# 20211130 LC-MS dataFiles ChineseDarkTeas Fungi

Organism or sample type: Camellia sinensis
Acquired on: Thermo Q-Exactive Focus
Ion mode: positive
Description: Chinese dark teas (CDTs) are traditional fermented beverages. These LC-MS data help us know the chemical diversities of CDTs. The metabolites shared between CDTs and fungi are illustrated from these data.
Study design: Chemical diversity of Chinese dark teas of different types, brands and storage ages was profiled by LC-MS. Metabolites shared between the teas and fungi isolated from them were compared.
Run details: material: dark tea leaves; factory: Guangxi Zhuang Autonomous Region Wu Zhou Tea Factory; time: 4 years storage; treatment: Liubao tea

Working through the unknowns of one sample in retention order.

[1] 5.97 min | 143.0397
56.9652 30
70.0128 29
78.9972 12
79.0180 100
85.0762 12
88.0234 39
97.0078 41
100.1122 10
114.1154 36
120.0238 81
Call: No formula scored well. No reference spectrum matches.

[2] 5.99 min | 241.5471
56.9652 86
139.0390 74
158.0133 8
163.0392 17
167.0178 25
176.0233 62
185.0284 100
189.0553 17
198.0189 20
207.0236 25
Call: No formula scored well. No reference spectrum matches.

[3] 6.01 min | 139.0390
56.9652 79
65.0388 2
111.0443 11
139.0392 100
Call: Ion formula C7H7O3+; adduct and structure open. This scan alone may not settle the call.
